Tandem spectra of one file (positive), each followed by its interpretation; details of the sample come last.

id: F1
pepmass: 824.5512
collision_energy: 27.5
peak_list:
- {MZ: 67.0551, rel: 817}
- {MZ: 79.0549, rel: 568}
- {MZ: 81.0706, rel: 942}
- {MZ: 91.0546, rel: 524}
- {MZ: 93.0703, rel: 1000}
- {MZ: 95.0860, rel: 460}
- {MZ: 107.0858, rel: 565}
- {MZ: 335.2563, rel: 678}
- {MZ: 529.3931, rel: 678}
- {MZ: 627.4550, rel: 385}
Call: Small ions: 107.0858 C8H11+, 95.0860 C7H11+, 93.0703 C7H9+, 91.0546 C7H7+, 81.0706 C6H9+, 79.0549 C6H7+. Commonly read as 91.0546 (benzyl or tropylium), though other structures fit. Formula: undetermined. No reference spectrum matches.

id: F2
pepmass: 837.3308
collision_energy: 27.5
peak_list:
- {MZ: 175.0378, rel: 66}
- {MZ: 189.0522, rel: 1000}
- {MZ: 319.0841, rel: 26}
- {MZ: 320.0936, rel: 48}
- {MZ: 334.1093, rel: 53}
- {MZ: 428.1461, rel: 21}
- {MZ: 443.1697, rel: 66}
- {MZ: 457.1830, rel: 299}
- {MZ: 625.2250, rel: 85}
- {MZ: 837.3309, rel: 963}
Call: C42H54NaO16+; most likely C42H54O16 as [M+Na]+. No structure assigned. Confidence 0.80.
Fragment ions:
189.0522: C9H10NaO3+
457.1830: C23H30NaO8+
625.2250: C31H38NaO12+
837.3309: C42H54NaO16+ precursor

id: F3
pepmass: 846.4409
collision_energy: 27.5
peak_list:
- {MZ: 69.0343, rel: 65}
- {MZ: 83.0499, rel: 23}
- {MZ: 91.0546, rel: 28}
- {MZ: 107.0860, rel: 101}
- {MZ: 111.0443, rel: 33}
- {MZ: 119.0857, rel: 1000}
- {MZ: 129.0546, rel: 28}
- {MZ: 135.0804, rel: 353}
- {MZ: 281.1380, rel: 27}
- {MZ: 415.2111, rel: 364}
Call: Small ions: 135.0804 C9H11O+, 119.0857 C9H11+, 107.0860 C8H11+. Formula: undetermined. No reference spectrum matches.

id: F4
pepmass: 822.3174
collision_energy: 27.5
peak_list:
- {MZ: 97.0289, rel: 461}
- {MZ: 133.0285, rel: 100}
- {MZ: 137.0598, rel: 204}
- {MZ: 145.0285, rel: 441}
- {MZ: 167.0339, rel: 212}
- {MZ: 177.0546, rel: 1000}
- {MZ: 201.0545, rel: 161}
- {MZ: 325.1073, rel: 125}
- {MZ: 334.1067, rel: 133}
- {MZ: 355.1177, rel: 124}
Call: C39H52NO18+; most likely C39H48O18 as [M+NH4]+. No structure assigned. Confidence 0.83.
Fragment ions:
97.0289: C5H5O2+
133.0285: C8H5O2+
137.0598: C8H9O2+
145.0285: C9H5O2+
167.0339: C8H7O4+
177.0546: C10H9O3+
201.0545: C12H9O3+
325.1073: C19H17O5+
334.1067: C20H16NO4+
355.1177: C20H19O6+

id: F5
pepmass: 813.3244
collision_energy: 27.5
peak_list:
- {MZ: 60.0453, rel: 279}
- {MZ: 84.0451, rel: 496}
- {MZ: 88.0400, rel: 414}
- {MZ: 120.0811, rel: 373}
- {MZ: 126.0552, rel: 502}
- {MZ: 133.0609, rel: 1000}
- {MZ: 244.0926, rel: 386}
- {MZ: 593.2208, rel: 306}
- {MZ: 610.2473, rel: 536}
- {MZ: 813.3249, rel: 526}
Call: Losses from the precursor: C8H13NO5 to 610.2473. Small ions: 126.0552 C6H8NO2+, 120.0811 C8H10N+, 88.0400 C3H6NO2+, 84.0451 C4H6NO+. Commonly read as 120.0811 (phenylalanine immonium), 84.0451 (glutamate or glutamine fragment), though other structures fit. Formula: undetermined. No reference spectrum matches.

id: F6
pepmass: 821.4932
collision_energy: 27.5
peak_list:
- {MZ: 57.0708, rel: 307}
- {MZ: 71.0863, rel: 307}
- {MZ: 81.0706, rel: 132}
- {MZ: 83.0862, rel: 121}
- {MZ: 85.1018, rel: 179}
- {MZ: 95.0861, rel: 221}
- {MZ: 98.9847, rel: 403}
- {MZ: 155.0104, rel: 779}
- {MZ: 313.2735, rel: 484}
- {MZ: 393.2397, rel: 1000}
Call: Small ions: 95.0861 C7H11+, 85.1018 C6H13+, 83.0862 C6H11+, 81.0706 C6H9+. Formula: undetermined. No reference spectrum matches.

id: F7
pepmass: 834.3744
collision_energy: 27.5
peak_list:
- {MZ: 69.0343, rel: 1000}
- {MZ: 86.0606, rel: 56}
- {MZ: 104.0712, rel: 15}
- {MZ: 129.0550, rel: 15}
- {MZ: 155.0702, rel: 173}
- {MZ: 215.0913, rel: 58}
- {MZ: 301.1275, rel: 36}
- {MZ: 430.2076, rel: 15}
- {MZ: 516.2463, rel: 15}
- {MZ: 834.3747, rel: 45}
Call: Small ions: 155.0702 C8H11O3+, 86.0606 C4H8NO+. Formula: undetermined. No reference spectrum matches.

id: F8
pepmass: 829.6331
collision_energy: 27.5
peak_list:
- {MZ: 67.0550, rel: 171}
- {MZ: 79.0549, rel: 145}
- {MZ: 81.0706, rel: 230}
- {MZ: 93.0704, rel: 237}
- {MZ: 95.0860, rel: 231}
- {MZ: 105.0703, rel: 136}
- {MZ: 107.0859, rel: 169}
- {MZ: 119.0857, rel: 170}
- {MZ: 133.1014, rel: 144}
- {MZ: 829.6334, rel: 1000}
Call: Small ions: 133.1014 C10H13+, 119.0857 C9H11+, 107.0859 C8H11+, 105.0703 C8H9+, 95.0860 C7H11+, 93.0704 C7H9+, 81.0706 C6H9+, 79.0549 C6H7+. Formula: undetermined. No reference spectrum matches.

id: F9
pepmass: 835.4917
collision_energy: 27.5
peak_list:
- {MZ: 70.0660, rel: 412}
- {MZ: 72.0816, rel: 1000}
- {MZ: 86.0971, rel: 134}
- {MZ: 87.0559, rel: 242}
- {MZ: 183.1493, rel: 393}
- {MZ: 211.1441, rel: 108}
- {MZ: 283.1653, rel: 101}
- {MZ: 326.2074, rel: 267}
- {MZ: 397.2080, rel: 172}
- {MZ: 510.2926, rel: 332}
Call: Small ions: 87.0559 C3H7N2O+, 86.0971 C5H12N+. Formula: undetermined. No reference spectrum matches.

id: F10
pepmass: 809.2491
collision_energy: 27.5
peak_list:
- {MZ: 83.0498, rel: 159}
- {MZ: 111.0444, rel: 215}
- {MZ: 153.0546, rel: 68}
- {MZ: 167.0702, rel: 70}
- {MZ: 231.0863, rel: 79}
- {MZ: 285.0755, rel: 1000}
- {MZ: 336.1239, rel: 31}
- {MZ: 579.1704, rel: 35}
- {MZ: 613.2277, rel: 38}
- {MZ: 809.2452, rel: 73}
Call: C37H45O20+; most likely C37H44O20 as [M+H]+. No structure assigned. Confidence 0.79.
Fragment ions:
83.0498: C5H7O+
111.0444: C6H7O2+
153.0546: C8H9O3+
167.0702: C9H11O3+
231.0863: C10H15O6+
285.0755: C16H13O5+
809.2452: C37H45O20+ precursor

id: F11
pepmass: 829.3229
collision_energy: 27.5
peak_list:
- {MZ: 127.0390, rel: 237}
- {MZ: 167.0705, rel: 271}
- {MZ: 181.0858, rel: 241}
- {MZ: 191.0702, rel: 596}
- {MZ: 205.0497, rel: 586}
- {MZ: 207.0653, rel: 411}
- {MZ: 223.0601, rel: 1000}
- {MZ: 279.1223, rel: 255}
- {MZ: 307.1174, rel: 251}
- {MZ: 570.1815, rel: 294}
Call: Small ions: 127.0390 C6H7O3+. Formula: undetermined. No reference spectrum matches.

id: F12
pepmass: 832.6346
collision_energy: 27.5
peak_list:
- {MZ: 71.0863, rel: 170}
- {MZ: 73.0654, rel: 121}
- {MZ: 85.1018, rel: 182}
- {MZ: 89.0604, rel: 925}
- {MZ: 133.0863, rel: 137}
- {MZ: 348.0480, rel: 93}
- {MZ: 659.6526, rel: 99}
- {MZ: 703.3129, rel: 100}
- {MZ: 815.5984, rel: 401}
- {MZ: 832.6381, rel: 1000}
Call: [M+NH4]+ of C42H86O14; a weak lead is CCCCCCCCCCCCCCCCOCCOCCOCCOCCOCCOCCOCCOCCOCCOCCOCCOCCOCCO or something close to it. Confidence 0.60.
Candidates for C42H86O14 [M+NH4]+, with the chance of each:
CCCCCCCCCCCCCCCCOCCOCCOCCOCCOCCOCCOCCOCCOCCOCCOCCOCCOCCO (0.60)
other (0.40)
Fragment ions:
71.0863: C5H11+
73.0654: C4H9O+
85.1018: C6H13+
89.0604: C4H9O2+
133.0863: C6H13O3+
832.6381: C42H90NO14+ precursor

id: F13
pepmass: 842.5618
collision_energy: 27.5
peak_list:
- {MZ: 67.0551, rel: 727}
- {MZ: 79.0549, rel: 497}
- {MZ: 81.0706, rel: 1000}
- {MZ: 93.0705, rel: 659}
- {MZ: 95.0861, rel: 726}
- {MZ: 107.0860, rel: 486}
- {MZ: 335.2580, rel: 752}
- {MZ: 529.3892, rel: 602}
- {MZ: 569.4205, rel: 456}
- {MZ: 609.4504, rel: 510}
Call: Small ions: 107.0860 C8H11+, 95.0861 C7H11+, 93.0705 C7H9+, 81.0706 C6H9+, 79.0549 C6H7+. Formula: undetermined. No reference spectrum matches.

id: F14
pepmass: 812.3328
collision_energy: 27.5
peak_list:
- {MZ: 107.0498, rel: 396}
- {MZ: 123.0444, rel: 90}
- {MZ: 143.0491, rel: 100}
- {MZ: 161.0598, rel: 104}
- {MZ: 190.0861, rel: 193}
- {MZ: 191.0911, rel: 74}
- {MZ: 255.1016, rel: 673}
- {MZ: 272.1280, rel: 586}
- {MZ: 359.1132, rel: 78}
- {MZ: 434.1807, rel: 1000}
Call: Small ions: 123.0444 C7H7O2+, 107.0498 C7H7O+. Formula: undetermined. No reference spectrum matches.

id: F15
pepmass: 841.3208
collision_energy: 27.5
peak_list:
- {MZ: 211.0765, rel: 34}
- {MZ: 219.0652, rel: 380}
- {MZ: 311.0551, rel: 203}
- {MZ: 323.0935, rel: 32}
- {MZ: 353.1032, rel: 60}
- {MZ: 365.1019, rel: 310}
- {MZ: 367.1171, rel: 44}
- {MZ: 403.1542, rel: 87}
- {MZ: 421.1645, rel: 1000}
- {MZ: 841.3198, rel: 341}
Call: Tentative composition C50H49O12+. Confidence 0.58.
Fragment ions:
219.0652: C12H11O4+
311.0551: C17H11O6+
353.1032: C20H17O6+
365.1019: C21H17O6+
367.1171: C21H19O6+
403.1542: C25H23O5+
421.1645: C25H25O6+
841.3198: C50H49O12+ precursor

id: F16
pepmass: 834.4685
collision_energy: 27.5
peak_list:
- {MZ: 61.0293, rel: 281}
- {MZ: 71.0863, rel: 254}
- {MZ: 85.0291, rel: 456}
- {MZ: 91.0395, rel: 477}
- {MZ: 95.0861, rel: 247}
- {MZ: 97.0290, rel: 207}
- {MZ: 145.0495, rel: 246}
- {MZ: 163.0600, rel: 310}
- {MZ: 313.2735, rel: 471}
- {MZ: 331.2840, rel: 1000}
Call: C37H72NO19+; most likely C37H68O19 as [M+NH4]+. No structure assigned. Class: Glycerolipids. Confidence 0.84.
Fragment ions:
61.0293: C2H5O2+
71.0863: C5H11+
85.0291: C4H5O2+
91.0395: C3H7O3+
95.0861: C7H11+
97.0290: C5H5O2+
145.0495: C6H9O4+
163.0600: C6H11O5+
313.2735: C19H37O3+
331.2840: C19H39O4+

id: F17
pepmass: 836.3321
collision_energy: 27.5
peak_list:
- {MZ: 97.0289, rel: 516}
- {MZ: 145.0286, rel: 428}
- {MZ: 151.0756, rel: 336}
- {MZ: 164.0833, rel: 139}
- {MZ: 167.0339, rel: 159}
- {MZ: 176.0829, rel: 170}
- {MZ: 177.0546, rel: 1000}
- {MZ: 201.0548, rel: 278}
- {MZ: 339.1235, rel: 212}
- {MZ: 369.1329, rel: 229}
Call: Tentative composition C40H54NO18+. Confidence 0.62.
Fragment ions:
97.0289: C5H5O2+
145.0286: C9H5O2+
151.0756: C9H11O2+
164.0833: C10H12O2+•
167.0339: C8H7O4+
176.0829: C11H12O2+•
177.0546: C10H9O3+
201.0548: C12H9O3+
339.1235: C20H19O5+
369.1329: C21H21O6+

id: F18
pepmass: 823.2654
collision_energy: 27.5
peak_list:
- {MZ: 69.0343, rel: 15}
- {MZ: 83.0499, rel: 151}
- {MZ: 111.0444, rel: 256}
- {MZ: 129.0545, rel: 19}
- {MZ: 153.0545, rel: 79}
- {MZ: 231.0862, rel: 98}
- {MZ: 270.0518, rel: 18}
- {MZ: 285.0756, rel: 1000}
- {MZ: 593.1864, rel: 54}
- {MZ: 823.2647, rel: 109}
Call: C38H47O20+; most likely C38H46O20 as [M+H]+. No structure assigned. Confidence 0.79.
Fragment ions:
83.0499: C5H7O+
111.0444: C6H7O2+
153.0545: C8H9O3+
231.0862: C10H15O6+
285.0756: C16H13O5+
593.1864: C28H33O14+
823.2647: C38H47O20+ precursor

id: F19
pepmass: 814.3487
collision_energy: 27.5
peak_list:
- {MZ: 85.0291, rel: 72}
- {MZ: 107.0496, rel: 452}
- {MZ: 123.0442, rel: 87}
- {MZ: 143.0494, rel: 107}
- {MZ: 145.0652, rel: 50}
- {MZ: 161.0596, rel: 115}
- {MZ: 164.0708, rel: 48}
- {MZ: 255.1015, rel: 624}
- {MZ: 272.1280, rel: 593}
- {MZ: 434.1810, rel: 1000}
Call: Small ions: 123.0442 C7H7O2+, 107.0496 C7H7O+, 85.0291 C4H5O2+. Formula: undetermined. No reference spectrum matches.

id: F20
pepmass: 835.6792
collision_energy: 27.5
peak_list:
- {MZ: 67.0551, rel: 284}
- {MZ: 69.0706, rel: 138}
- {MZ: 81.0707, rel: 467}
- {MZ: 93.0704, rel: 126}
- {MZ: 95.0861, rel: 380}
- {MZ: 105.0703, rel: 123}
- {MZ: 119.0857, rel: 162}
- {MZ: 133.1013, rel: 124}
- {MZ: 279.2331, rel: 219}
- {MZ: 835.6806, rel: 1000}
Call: Small ions: 133.1013 C10H13+, 119.0857 C9H11+, 105.0703 C8H9+, 95.0861 C7H11+, 93.0704 C7H9+. Formula: undetermined. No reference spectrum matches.

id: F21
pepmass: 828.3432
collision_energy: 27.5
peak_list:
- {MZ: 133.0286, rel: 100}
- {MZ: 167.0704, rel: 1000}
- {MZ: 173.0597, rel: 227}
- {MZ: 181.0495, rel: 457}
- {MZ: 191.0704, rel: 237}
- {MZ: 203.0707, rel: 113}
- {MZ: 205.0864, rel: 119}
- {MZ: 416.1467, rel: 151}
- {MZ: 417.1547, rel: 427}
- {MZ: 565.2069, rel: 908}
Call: [M+NH4]+ of C42H50O16; a weak lead is COc1cc(C(O)C(CO)Oc2c(OC)cc(C3OCC4C(c5cc(OC)c(OC(CO)C(O)c6ccc(O)c(OC)c6)c(OC)c5)OCC34)cc2OC)ccc1O or something close to it. Confidence 0.52.
Candidates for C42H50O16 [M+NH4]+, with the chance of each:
COc1cc(C(O)C(CO)Oc2ccc(C(O)C(CO)Oc3c(OC)cc(C4OCC5C(c6cc(OC)c(O)c(OC)c6)OCC45)cc3OC)cc2OC)ccc1O (0.20)
COc1cc(C(O)C(CO)Oc2c(OC)cc(C3OCC4C(c5cc(OC)c(OC(CO)C(O)c6ccc(O)c(OC)c6)c(OC)c5)OCC34)cc2OC)ccc1O (0.07)
Phyllostadimer A, COc1cc(C(O)C2COC(c3cc(OC)c(O)c(OC)c3)C(C3COC(C(O)c4ccc(O)c(OC)c4)COC3c3cc(OC)c(O)c(OC)c3)CO2)ccc1O (0.03)
other (0.70)
Fragment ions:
133.0286: C8H5O2+
167.0704: C9H11O3+
173.0597: C11H9O2+
181.0495: C9H9O4+
191.0704: C11H11O3+
203.0707: C12H11O3+
205.0864: C12H13O3+
416.1467: C22H24O8+•
417.1547: C22H25O8+
565.2069: C31H33O10+

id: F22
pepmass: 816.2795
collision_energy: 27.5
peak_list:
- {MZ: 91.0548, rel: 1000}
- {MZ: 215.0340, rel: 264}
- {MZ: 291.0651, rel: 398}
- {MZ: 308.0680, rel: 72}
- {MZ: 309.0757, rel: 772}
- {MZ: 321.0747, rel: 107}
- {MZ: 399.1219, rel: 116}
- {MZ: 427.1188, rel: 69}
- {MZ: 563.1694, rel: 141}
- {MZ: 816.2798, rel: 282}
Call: Tentative composition C50H42NO10+. Confidence 0.67.
Candidates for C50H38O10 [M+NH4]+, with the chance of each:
O=C(Cc1ccccc1)Oc1c(OC(=O)Cc2ccccc2)c(-c2ccc(O)cc2)c(OC(=O)Cc2ccccc2)c(OC(=O)Cc2ccccc2)c1-c1ccc(O)cc1 (0.45)
other (0.55)
Fragment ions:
91.0548: C7H7+
215.0340: C12H7O4+
291.0651: C18H11O4+
309.0757: C18H13O5+
321.0747: C19H13O5+
399.1219: C25H19O5+
427.1188: C26H19O6+
563.1694: C34H27O8+
816.2798: C50H42NO10+ precursor

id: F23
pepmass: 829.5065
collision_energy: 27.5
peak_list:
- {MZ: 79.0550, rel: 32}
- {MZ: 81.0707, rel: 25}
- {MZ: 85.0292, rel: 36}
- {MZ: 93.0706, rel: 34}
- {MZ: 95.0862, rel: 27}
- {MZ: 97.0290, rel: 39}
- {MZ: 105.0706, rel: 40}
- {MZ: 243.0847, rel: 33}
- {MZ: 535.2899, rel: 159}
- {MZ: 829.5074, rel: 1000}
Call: Small ions: 105.0706 C8H9+, 97.0290 C5H5O2+, 95.0862 C7H11+, 93.0706 C7H9+, 79.0550 C6H7+. Formula: undetermined. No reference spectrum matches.

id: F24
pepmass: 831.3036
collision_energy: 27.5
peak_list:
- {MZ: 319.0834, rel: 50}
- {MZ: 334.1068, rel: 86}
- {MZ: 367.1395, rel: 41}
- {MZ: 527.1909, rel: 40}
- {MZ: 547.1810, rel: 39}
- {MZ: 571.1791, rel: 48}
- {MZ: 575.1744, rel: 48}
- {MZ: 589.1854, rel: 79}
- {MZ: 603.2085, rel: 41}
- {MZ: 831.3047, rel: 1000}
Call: Formula: undetermined. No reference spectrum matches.

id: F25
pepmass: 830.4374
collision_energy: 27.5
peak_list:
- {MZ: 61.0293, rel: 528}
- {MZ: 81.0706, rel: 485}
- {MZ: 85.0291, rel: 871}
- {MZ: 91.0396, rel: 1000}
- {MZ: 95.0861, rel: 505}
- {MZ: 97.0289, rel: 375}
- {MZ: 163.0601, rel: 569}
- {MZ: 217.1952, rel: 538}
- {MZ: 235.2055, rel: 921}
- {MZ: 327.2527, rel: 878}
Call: Small ions: 97.0289 C5H5O2+, 95.0861 C7H11+, 91.0396 C3H7O3+, 85.0291 C4H5O2+, 81.0706 C6H9+. Formula: undetermined. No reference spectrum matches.

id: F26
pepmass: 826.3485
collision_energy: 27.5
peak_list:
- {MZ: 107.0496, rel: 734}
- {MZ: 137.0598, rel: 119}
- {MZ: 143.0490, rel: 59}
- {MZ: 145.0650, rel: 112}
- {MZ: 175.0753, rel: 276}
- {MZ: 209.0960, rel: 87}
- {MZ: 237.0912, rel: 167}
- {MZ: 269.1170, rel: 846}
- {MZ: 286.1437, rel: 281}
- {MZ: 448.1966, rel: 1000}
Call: Small ions: 107.0496 C7H7O+. Formula: undetermined. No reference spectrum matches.

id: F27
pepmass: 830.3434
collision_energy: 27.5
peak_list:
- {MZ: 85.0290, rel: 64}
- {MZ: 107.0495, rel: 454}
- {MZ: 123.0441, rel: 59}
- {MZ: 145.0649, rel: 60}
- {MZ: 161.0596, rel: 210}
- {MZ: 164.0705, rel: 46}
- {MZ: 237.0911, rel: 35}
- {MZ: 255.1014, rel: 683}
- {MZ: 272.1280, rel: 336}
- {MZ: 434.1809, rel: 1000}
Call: Small ions: 123.0441 C7H7O2+, 107.0495 C7H7O+, 85.0290 C4H5O2+. Formula: undetermined. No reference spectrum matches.

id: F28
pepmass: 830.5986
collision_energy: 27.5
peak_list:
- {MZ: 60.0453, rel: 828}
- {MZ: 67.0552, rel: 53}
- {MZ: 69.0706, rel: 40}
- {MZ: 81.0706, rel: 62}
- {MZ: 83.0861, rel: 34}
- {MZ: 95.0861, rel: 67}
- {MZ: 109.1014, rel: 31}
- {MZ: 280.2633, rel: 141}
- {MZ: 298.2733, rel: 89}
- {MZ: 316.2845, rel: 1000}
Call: Small ions: 95.0861 C7H11+, 81.0706 C6H9+. Formula: undetermined. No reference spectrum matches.

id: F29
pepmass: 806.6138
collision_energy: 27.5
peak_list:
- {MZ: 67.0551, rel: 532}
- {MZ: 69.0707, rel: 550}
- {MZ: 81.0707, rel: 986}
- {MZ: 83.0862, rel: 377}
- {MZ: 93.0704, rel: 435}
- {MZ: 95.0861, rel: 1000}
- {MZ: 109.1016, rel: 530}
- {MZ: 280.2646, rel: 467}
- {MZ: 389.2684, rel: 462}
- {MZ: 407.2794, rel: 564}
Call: Small ions: 109.1016 C8H13+, 95.0861 C7H11+, 93.0704 C7H9+, 83.0862 C6H11+. Formula: undetermined. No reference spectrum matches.

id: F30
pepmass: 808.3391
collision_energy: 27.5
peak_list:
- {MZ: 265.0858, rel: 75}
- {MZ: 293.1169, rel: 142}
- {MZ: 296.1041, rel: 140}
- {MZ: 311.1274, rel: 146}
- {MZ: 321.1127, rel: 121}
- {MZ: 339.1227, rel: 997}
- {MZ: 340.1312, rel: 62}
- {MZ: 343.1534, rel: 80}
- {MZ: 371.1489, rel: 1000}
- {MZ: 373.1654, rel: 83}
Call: C39H54NO17+; most likely C39H50O17 as [M+NH4]+. No structure assigned. Confidence 0.70.
Fragment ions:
265.0858: C17H13O3+
293.1169: C19H17O3+
296.1041: C18H16O4+•
311.1274: C19H19O4+
321.1127: C20H17O4+
339.1227: C20H19O5+
343.1534: C20H23O5+
371.1489: C21H23O6+
373.1654: C21H25O6+

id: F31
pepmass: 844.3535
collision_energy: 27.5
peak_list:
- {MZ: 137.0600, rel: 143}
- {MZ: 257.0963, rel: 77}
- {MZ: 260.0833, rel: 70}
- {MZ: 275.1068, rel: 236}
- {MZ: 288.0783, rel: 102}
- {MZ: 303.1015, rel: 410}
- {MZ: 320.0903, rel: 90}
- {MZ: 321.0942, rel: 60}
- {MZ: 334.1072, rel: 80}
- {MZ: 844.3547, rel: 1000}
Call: Small ions: 137.0600 C8H9O2+. Formula: undetermined. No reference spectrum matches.

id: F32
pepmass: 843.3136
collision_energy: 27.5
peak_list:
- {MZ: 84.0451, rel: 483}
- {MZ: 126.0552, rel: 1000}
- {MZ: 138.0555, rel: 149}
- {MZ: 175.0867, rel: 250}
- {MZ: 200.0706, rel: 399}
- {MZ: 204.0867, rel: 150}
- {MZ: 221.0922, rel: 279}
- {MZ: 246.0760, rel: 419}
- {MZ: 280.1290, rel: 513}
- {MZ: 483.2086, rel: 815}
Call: Small ions: 138.0555 C7H8NO2+, 126.0552 C6H8NO2+, 84.0451 C4H6NO+. Commonly read as 84.0451 (glutamate or glutamine fragment), though other structures fit. Formula: undetermined. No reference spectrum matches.

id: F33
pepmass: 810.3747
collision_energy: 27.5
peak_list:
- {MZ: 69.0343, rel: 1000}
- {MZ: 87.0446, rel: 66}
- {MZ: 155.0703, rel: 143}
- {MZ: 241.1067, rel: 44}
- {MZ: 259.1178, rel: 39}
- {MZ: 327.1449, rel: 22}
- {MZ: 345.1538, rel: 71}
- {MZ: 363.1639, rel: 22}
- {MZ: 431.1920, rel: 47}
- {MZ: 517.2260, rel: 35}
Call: [M+NH4]+ of C36H56O19; best candidate, uncertain: CC(O)CC(=O)OC(C)CC(=O)OC(C)CC(=O)OC(C)CC(=O)OC(C)CC(=O)OC(C)CC(=O)OC(C)CC(=O)OC(C)CC(=O)OC(C)CC(=O)O. Class: Carboxylic acids and derivatives. Confidence 0.70.
Candidates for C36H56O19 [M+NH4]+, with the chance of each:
CC(O)CC(=O)OC(C)CC(=O)OC(C)CC(=O)OC(C)CC(=O)OC(C)CC(=O)OC(C)CC(=O)OC(C)CC(=O)OC(C)CC(=O)OC(C)CC(=O)O (0.70)
other (0.30)
Fragment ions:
69.0343: C4H5O+
87.0446: C4H7O2+
155.0703: C8H11O3+
241.1067: C12H17O5+
345.1538: C16H25O8+
431.1920: C20H31O10+

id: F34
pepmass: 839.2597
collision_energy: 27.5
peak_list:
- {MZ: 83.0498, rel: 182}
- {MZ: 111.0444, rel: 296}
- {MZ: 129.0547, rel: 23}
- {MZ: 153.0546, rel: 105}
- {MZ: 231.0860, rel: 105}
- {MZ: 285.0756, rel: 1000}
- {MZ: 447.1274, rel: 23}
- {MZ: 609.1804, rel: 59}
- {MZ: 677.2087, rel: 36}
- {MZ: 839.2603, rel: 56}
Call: [M+H]+ of C38H46O21; a weak lead is COc1ccc(-c2cc(=O)c3c(O)cc(OC4OC(COC5OC(C)C(OC(C)=O)C(O)C5O)C(O)C(O)C4OC4OC(COC(C)=O)C(O)C(O)C4O)cc3o2)cc1 or something close to it. Class: Flavonoids. Confidence 0.52.
Candidates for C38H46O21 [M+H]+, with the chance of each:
COc1ccc(-c2cc(=O)c3c(O)cc(OC4OC(COC(C)=O)C(O)C(OC5OC(COC6OC(C)C(OC(C)=O)C(O)C6O)C(O)C(O)C5O)C4O)cc3o2)cc1 (0.26)
COc1ccc(-c2cc(=O)c3c(O)cc(OC4OC(COC5OC(C)C(OC(C)=O)C(O)C5O)C(O)C(O)C4OC4OC(COC(C)=O)C(O)C(O)C4O)cc3o2)cc1 (0.20)
COc1ccc(-c2cc(=O)c3c(O)cc(OC4OC(COC5OC(C)C(O)C(OC(C)=O)C5O)C(O)C(O)C4OC4OC(COC(C)=O)C(O)C(O)C4O)cc3o2)cc1 (0.06)
other (0.48)
Fragment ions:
83.0498: C5H7O+
111.0444: C6H7O2+
153.0546: C8H9O3+
231.0860: C10H15O6+
285.0756: C16H13O5+
609.1804: C28H33O15+
839.2603: C38H47O21+ precursor

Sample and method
Source given for the study: Coptis chinensis
Instrument: Q Exactive
Project: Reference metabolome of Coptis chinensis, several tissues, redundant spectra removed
